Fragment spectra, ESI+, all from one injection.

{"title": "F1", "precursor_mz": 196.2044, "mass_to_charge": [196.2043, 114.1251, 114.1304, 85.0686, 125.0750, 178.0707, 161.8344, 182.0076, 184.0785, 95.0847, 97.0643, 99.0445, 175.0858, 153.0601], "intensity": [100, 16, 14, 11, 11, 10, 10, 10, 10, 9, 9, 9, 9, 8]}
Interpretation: By mass alone: 95.0847 C7H11+. No confident formula. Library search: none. Elutes at 3.4 min.

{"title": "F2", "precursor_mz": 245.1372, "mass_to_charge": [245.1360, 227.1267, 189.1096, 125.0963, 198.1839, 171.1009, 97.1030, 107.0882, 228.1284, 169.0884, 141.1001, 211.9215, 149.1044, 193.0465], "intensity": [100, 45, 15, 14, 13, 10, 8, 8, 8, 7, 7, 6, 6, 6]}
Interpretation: Best ion formula, uncertain: C12H21O5+. Elutes at 3.2 min.

{"title": "F3", "precursor_mz": 171.1010, "mass_to_charge": [125.0947, 97.1012, 107.0883, 126.0963, 135.0773, 83.0854, 171.0992, 118.0254, 98.1057, 99.0228, 83.0059, 91.0577, 78.0369, 85.0668], "intensity": [100, 59, 22, 22, 19, 18, 16, 12, 12, 12, 11, 11, 11, 11], "ann": ["C8H13O+ (loss of CH2O2)", "C7H13+ (loss of C2H2O3)", "", "", "", "C6H11+ (loss of C3H4O3)", "C9H15O3+ precursor", "", "", "", "", "", "", ""]}
Interpretation: Ion formula C9H15O3+; adduct and structure open. This scan alone may not settle the call. Elutes at 3.3 min.

{"title": "F4", "precursor_mz": 229.2263, "mass_to_charge": [184.1685, 229.2254, 183.1475, 183.1761, 111.0753, 121.1009, 149.0589, 150.1328, 214.1497, 227.1377, 167.1114, 185.1708, 119.0967, 167.0112], "intensity": [100, 83, 16, 11, 10, 10, 10, 9, 9, 9, 8, 8, 8, 8], "ann": ["C11H22NO+ (loss of C2H7N)", "C13H29N2O+ precursor", "", "", "", "C9H13+", "", "", "", "", "", "", "", ""]}
Interpretation: Likely N-[3-(dimethylamino)propyl]octanamide, CCCCCCCC(=O)NCCCN(C)C (C13H28N2O, [M+H]+). Class: Fatty Acyls. This scan alone may not settle the call. Elutes at 3.4 min.
Chance of each structure for C13H28N2O [M+H]+: N-[3-(dimethylamino)propyl]octanamide, CCCCCCCC(=O)NCCCN(C)C (73%); not listed (27%)

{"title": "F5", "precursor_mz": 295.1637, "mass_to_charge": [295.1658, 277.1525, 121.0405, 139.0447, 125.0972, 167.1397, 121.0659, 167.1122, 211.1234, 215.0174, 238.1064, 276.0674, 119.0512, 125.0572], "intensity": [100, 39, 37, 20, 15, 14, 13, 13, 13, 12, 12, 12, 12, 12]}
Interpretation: Best ion formula, uncertain: C15H23N2O4+. This scan alone may not settle the call. Elutes at 3.4 min.

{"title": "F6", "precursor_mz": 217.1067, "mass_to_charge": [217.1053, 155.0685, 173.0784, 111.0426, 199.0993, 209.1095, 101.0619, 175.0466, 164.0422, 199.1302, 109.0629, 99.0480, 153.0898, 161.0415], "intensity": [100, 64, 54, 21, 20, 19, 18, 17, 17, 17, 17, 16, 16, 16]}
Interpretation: Best ion formula, uncertain: C10H17O5+. Much of the strong signal is not assigned to this ion. Elutes at 3.3 min.

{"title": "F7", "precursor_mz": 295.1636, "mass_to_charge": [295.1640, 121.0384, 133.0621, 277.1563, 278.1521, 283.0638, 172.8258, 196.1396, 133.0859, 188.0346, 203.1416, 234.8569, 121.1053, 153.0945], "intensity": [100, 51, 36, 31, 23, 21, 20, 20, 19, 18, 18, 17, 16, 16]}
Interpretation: Best ion formula, uncertain: C15H23N2O4+. This scan alone may not settle the call. Much of the strong signal is not assigned to this ion. Elutes at 3.4 min.

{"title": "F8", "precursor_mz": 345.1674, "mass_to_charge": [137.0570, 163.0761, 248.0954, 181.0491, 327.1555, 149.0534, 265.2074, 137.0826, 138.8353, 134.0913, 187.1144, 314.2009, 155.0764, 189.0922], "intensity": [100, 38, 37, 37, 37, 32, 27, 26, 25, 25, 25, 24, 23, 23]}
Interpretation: Best ion formula, uncertain: C20H25O5+. Much of the strong signal is not assigned to this ion. Elutes at 3.2 min.

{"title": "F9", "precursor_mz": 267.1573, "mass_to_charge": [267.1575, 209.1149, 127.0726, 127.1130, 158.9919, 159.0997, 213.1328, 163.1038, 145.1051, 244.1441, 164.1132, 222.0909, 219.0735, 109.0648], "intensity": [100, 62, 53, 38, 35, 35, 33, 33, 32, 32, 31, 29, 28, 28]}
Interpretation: Best ion formula, uncertain: C15H23O4+. This scan alone may not settle the call. Much of the strong signal is not assigned to this ion. Elutes at 3.4 min.

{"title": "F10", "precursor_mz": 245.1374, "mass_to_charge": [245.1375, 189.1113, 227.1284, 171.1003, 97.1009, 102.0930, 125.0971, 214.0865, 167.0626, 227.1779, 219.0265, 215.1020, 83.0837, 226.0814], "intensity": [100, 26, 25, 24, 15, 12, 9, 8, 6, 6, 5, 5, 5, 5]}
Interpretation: Best ion formula, uncertain: C12H21O5+. Elutes at 3.2 min.

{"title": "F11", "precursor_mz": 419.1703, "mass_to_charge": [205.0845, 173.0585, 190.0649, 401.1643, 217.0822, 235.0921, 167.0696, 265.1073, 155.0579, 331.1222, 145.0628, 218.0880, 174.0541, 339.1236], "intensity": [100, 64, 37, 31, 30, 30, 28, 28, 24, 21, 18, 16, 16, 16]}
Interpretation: Ion formula C22H27O8+; adduct and structure open. This scan alone may not settle the call. Elutes at 3.2 min.

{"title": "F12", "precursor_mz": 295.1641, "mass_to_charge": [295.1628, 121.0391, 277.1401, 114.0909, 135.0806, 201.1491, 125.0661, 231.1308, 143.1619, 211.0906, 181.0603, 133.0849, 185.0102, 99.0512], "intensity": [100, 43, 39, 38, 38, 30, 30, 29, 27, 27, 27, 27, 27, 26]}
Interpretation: Best ion formula, uncertain: C15H23N2O4+. This scan alone may not settle the call. Much of the strong signal is not assigned to this ion. Elutes at 3.4 min.

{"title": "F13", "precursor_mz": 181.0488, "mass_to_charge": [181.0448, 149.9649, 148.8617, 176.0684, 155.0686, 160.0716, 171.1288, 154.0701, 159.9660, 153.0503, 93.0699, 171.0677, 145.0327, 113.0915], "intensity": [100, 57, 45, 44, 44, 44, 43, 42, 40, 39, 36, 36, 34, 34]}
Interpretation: By mass alone: 93.0699 C7H9+. No confident formula. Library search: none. Elutes at 3.1 min.

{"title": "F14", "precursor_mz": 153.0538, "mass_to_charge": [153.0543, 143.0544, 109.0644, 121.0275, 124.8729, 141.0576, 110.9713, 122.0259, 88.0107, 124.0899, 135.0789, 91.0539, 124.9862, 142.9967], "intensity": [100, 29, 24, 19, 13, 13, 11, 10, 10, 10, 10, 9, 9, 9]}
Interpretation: C8H9O3+; most likely C8H8O3 as [M+H]+. No structure assigned. Elutes at 3.3 min.

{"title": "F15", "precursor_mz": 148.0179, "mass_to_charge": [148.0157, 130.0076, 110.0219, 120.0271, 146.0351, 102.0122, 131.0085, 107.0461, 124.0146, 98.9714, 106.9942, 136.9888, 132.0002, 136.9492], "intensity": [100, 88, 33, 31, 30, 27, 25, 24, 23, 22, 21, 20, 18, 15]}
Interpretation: Precursor loses H2O to 130.0076, CH2O2 to 102.0122. No confident formula. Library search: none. Elutes at 3.1 min.

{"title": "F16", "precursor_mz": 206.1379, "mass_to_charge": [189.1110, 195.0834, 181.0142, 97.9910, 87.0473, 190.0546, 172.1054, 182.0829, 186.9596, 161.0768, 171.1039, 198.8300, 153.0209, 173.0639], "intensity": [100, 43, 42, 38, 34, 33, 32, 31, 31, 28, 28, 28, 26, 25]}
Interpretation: Ion formula C9H20NO4+; adduct and structure open. Much of the strong signal is not assigned to this ion. Elutes at 3.3 min.

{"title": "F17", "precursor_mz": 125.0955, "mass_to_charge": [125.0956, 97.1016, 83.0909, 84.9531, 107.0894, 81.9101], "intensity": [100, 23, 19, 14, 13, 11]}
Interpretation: C8H13O+; most likely C8H12O as [M+H]+. No structure assigned. Elutes at 3.3 min.

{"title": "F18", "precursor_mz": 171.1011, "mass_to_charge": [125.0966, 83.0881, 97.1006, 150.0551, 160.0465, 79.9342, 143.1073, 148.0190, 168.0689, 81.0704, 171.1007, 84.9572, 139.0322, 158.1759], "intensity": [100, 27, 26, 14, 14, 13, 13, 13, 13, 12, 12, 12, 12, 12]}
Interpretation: C9H15O3+; most likely C9H14O3 as [M+H]+. No structure assigned. Elutes at 3.3 min.

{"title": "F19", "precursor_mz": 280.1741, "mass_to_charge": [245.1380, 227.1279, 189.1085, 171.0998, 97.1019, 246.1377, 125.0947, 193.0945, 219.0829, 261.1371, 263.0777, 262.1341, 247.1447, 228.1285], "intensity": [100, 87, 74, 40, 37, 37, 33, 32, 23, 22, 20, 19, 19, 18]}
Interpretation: Best ion formula, uncertain: C12H26NO6+. Much of the strong signal is not assigned to this ion. Elutes at 3.2 min.

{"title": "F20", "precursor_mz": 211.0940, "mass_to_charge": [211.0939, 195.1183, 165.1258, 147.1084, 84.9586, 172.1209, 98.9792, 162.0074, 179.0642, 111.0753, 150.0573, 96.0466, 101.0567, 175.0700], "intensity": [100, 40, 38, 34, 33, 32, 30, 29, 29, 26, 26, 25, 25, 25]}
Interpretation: Ion formula C9H16NaO4+; adduct and structure open. This ion alone may not settle the call. Much of the strong signal is not assigned to this ion. Elutes at 3.4 min.

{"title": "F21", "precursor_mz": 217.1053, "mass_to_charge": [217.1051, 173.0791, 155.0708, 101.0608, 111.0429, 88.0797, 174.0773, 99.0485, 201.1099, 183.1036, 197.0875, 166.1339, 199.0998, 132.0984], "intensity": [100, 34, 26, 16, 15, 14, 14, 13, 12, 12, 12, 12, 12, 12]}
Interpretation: Best ion formula, uncertain: C9H14N4NaO+. This scan alone may not settle the call. Elutes at 3.2 min.

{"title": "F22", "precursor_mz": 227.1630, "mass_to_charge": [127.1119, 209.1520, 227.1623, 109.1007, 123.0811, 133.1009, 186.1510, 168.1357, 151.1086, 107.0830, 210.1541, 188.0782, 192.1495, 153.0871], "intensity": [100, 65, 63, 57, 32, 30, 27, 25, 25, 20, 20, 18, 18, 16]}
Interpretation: Ion formula C13H23O3+; adduct and structure open. Elutes at 3.2 min.

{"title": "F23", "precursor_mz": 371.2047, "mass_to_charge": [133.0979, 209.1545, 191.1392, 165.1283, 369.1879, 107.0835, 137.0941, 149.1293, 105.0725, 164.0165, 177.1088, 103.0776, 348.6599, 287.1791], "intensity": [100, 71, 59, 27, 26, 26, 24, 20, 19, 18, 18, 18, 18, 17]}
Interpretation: Best ion formula, uncertain: C19H31O7+. This scan alone may not settle the call. Much of the strong signal is not assigned to this ion. Elutes at 3.2 min.

{"title": "F24", "precursor_mz": 263.1473, "mass_to_charge": [227.1263, 245.1376, 189.1103, 171.1000, 125.0957, 228.1272, 246.1386, 97.1003, 205.0863, 227.1600, 107.0801, 190.1167, 126.0976, 199.1046], "intensity": [100, 90, 64, 50, 36, 26, 24, 18, 17, 17, 13, 11, 10, 9], "ann": ["C12H19O4+ (loss of 2 H2O)", "C12H21O5+ (loss of H2O)", "C9H17O4+ (loss of C3H6O2)", "C9H15O3+ (loss of C3H8O3)", "C8H13O+", "", "", "C7H13+", "", "", "", "", "", ""]}
Interpretation: Tentatively the lipid MG 9:1;O2 (C12H22O6, [M+H]+). This scan alone may not settle the call. Elutes at 3.2 min.

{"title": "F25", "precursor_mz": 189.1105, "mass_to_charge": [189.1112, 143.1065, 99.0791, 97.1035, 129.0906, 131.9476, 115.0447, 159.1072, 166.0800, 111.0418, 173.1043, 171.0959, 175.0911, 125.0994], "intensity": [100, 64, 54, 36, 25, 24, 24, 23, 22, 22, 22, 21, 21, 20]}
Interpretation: Precursor loses C2H4O2 to 129.0906. No confident formula. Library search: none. Elutes at 3.4 min.

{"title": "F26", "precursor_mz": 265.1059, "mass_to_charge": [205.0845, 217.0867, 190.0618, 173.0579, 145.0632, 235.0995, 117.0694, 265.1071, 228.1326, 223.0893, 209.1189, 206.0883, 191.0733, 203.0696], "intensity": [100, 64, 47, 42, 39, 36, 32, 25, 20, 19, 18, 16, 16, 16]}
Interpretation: Ion formula C14H17O5+; adduct and structure open. Much of the strong signal is not assigned to this ion. Elutes at 3.3 min.

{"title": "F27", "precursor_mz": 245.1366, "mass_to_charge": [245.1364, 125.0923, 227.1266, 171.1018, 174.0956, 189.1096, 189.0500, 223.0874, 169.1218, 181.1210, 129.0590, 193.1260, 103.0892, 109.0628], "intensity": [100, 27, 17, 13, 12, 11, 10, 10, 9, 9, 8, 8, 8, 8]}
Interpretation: Ion formula C12H21O5+; adduct and structure open. This scan alone may not settle the call. Elutes at 3.2 min.

{"title": "F28", "precursor_mz": 345.1680, "mass_to_charge": [137.0583, 163.0750, 327.1584, 295.1376, 189.0877, 138.0611, 203.1067, 133.0643, 319.1060, 299.0872, 164.0770, 131.0487, 182.0532, 328.1833], "intensity": [100, 31, 22, 20, 19, 19, 18, 17, 17, 16, 16, 16, 16, 13], "ann": ["C8H9O2+", "C10H11O2+", "C20H23O4+ (loss of H2O)", "", "", "", "C13H15O2+", "C9H9O+", "", "", "", "C9H7O+", "", ""]}
Interpretation: C20H25O5+; most likely C20H24O5 as [M+H]+. No structure assigned. Elutes at 3.2 min.
Chance of each structure: 3,4-Divanillyltetrahydrofuran, COc1cc(CC2COCC2Cc2ccc(O)c(OC)c2)ccc1O as [M+H]+ (13%); Secoisolariciresinol, COc1cc(CC(CO)C(CO)Cc2ccc(O)c(OC)c2)ccc1O as [M+H-H2O]+ (9%); not listed (78%)

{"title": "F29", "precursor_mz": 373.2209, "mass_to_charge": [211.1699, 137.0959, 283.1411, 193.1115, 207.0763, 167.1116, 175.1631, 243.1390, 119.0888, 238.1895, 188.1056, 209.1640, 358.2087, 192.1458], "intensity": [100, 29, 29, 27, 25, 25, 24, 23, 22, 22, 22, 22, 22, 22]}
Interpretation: Best ion formula, uncertain: C19H33O7+. This scan alone may not settle the call. Much of the strong signal is not assigned to this ion. Elutes at 3.3 min.

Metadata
Sample origin: Homo sapiens
Instrument: maXis
Clinical group: healthy
Material: skin swab, thumb
Method: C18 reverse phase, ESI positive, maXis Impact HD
Extract: ethanol-water (1:1)
Data set: Forensic study, swabs of hands and objects, 80 volunteers.
